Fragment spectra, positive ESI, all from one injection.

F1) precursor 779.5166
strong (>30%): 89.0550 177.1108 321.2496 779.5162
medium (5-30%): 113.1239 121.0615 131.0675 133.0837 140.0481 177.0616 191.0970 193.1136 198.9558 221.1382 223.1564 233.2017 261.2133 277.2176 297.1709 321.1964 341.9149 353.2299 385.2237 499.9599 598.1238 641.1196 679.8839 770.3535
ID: Tentative composition C40H75O14+. This ion alone may not settle the call. Some main peaks are unassigned, so the spectrum may be mixed. Eluted at 7.9 min.

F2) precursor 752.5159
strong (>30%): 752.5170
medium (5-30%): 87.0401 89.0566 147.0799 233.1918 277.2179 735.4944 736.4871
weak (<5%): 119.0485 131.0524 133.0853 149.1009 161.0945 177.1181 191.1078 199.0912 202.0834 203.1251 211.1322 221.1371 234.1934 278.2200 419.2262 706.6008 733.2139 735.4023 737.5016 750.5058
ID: Tentative composition C38H74NO13+. Eluted at 8.2 min.

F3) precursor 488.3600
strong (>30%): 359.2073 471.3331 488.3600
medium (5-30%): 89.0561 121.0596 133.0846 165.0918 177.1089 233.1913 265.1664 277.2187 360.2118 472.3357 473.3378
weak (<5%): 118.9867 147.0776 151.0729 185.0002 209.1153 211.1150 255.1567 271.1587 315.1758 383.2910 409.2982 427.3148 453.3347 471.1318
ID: Likely CC(C)(C)CC(C)(C)c1ccc(OCCOCCOCCOCCOCCOCCO)cc1 (C26H46O7, [M+NH4]+). Likely class: Benzene and substituted derivatives. Estimated probability 0.75. Eluted at 8.1 min.
Structure candidates for C26H46O7 [M+NH4]+, most likely first: CC(C)(C)CC(C)(C)c1ccc(OCCOCCOCCOCCOCCOCCO)cc1, p=0.75 | none of these, p=0.25
Fragment ions: m/z 165.0918 C10H13O2+ | m/z 209.1153 C12H17O3+ | m/z 233.1913 C16H25O+ | m/z 359.2073 C18H31O7+ | m/z 471.3331 C26H47O7+ (NH3 lost) | m/z 488.3600 precursor

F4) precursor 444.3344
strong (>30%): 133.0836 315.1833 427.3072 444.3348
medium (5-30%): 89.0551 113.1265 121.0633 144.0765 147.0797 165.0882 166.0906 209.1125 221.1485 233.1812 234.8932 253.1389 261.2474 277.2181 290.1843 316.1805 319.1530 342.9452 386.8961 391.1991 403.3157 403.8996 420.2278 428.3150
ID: Composition C24H46NO6+; not identified further. This scan alone may not settle the call. Eluted at 8.2 min.

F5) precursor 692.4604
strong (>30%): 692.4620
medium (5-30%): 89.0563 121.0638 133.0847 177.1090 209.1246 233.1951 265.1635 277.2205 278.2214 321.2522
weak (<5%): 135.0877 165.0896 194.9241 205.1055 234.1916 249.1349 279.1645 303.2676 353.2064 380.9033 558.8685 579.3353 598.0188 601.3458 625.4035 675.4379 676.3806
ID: Tentative composition C36H67O12+. What was isolated is the M+1 isotope of that ion. Eluted at 8.2 min.

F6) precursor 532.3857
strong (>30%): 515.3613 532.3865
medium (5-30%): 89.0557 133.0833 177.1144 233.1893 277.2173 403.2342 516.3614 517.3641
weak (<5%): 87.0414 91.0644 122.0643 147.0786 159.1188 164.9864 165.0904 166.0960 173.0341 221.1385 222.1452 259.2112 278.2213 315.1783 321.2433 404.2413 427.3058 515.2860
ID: Composition C28H54NO8+; not identified further. Eluted at 8.1 min.

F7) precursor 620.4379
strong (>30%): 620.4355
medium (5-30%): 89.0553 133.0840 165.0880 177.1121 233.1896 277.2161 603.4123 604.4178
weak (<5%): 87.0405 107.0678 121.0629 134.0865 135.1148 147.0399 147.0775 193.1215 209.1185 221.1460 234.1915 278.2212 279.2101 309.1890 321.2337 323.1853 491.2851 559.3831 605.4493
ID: [M+NH4]+ of C32H58O10; best candidate, uncertain: Igepal CA, CC(C)(C)CC(C)(C)c1ccc(OCCOCCOCCOCCOCCOCCOCCOCCOCCO)cc1. Likely class: Benzene and substituted derivatives. Estimated probability 0.57. Eluted at 8.0 min.
Structure candidates for C32H58O10 [M+NH4]+, most likely first: Igepal CA, CC(C)(C)CC(C)(C)c1ccc(OCCOCCOCCOCCOCCOCCOCCOCCOCCO)cc1, p=0.57 | CCCCCCCCc1ccc(OCCOCCOCCOCCOCCOCCOCCOCCOCCO)cc1, p=0.13 | none of these, p=0.30
Fragment ions: m/z 121.0629 C8H9O+ | m/z 135.1148 C10H15+ | m/z 177.1121 C8H17O4+ | m/z 193.1215 C12H17O2+ | m/z 233.1896 C16H25O+ | m/z 277.2161 C18H29O2+ | m/z 279.2101 C21H27+ | m/z 309.1890 C14H29O7+ | m/z 491.2851 C24H43O10+ | m/z 603.4123 C32H59O10+ (NH3 lost) | m/z 620.4355 precursor

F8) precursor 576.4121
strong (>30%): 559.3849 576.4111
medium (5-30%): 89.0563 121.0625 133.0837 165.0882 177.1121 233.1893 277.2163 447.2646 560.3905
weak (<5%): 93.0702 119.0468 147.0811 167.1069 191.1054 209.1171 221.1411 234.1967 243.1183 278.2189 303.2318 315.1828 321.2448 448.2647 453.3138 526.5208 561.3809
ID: Likely Anapoe-X-114, CC(C)(C)CC(C)(C)c1ccc(OCCOCCOCCOCCOCCOCCOCCOCCO)cc1 (C30H54O9, [M+NH4]+). Likely class: Benzene and substituted derivatives. Estimated probability 0.73. Eluted at 8.1 min.
Structure candidates for C30H54O9 [M+NH4]+, most likely first: Anapoe-X-114, CC(C)(C)CC(C)(C)c1ccc(OCCOCCOCCOCCOCCOCCOCCOCCO)cc1, p=0.73 | CCCCCCCCc1ccc(OCCOCCOCCOCCOCCOCCOCCOCCO)cc1, p=0.04 | none of these, p=0.23
Fragment ions: m/z 147.0811 C10H11O+ | m/z 177.1121 C8H17O4+ | m/z 209.1171 C12H17O3+ | m/z 233.1893 C16H25O+ | m/z 277.2163 C18H29O2+ | m/z 303.2318 C20H31O2+ | m/z 559.3849 C30H55O9+ (NH3 lost) | m/z 576.4111 precursor

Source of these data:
Organism or sample type: Citrus sinensis
Instrument: maXis 4G
Extract: ethanol (100%)
Material: leaf
Study: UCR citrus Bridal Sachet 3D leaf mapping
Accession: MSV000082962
